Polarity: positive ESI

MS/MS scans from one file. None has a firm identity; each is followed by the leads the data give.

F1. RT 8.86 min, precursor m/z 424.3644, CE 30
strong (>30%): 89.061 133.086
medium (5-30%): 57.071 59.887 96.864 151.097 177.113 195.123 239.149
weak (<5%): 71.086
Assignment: Likely Laureth-5, CCCCCCCCCCCCOCCOCCOCCOCCOCCO or a close isomer (C22H46O6, [M+NH4]+). Class: Organooxygen compounds.
Structure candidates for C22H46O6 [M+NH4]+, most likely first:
  Laureth-5, CCCCCCCCCCCCOCCOCCOCCOCCOCCO: 0.47
  CCCCCCCCCCC(C)OCCOCCOCCOCCOCCO: 0.17
  CCCCCCCCCC(CC)OCCOCCOCCOCCOCCO: 0.09
  CCCCCCCC(CCCC)OCCOCCOCCOCCOCCO: 0.04
  not listed: 0.23
Annotated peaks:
  m/z 57.071 C4H9+
  m/z 71.086 C5H11+
  m/z 151.097 C6H15O4+
  m/z 195.123 C8H19O5+
  m/z 239.149 C10H23O6+

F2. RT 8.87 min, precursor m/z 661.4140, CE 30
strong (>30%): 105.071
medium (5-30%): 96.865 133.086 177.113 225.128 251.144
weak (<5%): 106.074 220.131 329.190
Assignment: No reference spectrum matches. No formula scored well. Low-mass fragments fit 133.086 C6H13O3+, 105.071 C8H9+.

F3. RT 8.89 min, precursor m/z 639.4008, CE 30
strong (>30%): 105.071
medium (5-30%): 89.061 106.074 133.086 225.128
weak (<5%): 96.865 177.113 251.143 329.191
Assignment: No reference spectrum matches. No formula scored well. Low-mass fragments fit 133.086 C6H13O3+, 105.071 C8H9+, 89.061 C4H9O2+.

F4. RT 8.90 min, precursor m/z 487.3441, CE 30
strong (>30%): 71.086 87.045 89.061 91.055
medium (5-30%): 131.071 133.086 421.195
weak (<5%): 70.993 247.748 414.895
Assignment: Best ion formula, uncertain: C30H47O5+.
Structure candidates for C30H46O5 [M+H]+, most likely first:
  CCCCCCCCCc1ccc(OCCOCCOCCOCCOCc2ccccc2)cc1: 0.14
  CCCCCCCCCCCOCCOCCOCCOc1ccc(OCc2ccccc2)cc1: 0.06
  not listed: 0.80
Annotated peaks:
  m/z 71.086 C5H11+
  m/z 87.045 C4H7O2+
  m/z 91.055 C7H7+
  m/z 131.071 C6H11O3+

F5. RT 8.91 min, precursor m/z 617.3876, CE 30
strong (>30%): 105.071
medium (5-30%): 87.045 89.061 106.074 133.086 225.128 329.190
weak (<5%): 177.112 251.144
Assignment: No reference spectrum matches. No formula scored well. Low-mass fragments fit 133.086 C6H13O3+, 105.071 C8H9+, 89.061 C4H9O2+, 87.045 C4H7O2+.

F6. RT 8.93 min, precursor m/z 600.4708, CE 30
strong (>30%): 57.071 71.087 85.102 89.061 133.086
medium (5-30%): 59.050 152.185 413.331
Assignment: Likely Polidocanol, CCCCCCCCCCCCOCCOCCOCCOCCOCCOCCOCCOCCOCCO or a close isomer (C30H62O10, [M+NH4]+).
Structure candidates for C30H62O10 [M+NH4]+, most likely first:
  Polidocanol, CCCCCCCCCCCCOCCOCCOCCOCCOCCOCCOCCOCCOCCO: 0.88
  not listed: 0.12
Annotated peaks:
  m/z 57.071 C4H9+
  m/z 59.050 C3H7O+
  m/z 71.087 C5H11+
  m/z 85.102 C6H13+
  m/z 89.061 C4H9O2+
  m/z 133.086 C6H13O3+

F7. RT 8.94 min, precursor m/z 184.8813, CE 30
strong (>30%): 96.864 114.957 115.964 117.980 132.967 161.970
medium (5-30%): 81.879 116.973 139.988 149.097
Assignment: Reads as inorganic or metal-containing ion.

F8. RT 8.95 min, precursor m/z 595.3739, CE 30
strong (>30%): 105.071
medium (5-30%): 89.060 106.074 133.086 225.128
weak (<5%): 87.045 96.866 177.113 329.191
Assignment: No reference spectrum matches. No formula scored well. Low-mass fragments fit 133.086 C6H13O3+, 105.071 C8H9+, 89.060 C4H9O2+.

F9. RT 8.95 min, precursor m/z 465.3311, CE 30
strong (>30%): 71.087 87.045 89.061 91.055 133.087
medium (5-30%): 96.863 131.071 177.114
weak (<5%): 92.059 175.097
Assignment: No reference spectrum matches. No formula scored well. Low-mass fragments fit 133.087 C6H13O3+, 131.071 C6H11O3+, 91.055 C7H7+, 89.061 C4H9O2+, 87.045 C4H7O2+.

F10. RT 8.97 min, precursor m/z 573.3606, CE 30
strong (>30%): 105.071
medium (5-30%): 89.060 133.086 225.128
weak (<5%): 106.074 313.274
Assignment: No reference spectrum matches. No formula scored well. Low-mass fragments fit 133.086 C6H13O3+, 105.071 C8H9+, 89.060 C4H9O2+.

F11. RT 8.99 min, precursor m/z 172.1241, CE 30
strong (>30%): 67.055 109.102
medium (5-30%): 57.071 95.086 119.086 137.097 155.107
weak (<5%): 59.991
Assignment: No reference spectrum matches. No formula scored well. Low-mass fragments fit 119.086 C9H11+, 109.102 C8H13+, 95.086 C7H11+.

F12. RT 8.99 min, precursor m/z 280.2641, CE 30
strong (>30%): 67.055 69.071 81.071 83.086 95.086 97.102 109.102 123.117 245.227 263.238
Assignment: Tentatively the lipid FA 18:2 amide (C18H33NO, [M+H]+).
Annotated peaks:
  m/z 67.055 C5H7+
  m/z 69.071 C5H9+
  m/z 81.071 C6H9+
  m/z 83.086 C6H11+
  m/z 95.086 C7H11+
  m/z 97.102 C7H13+
  m/z 109.102 C8H13+
  m/z 123.117 C9H15+
  m/z 245.227 C18H29+ loss of H2O + NH3
  m/z 263.238 C18H31O+ loss of NH3

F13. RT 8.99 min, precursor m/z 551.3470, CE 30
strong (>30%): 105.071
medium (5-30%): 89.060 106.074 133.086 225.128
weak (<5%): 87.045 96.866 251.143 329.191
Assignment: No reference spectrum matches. No formula scored well. Low-mass fragments fit 133.086 C6H13O3+, 105.071 C8H9+, 89.060 C4H9O2+.

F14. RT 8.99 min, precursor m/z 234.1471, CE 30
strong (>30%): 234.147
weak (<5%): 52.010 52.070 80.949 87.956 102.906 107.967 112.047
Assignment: The ion is C12H21NNaO2+. This ion alone may not settle the call.

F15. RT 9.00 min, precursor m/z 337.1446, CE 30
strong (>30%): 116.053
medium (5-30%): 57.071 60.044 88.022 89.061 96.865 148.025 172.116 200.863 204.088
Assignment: Best ion formula, uncertain: C14H29N2OS3+.
Annotated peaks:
  m/z 57.071 C4H9+
  m/z 60.044 C2H6NO+
  m/z 88.022 C3H6NS+
  m/z 116.053 C5H10NS+
  m/z 148.025 C5H10NS2+
  m/z 172.116 C9H18NS+
  m/z 204.088 C9H18NS2+
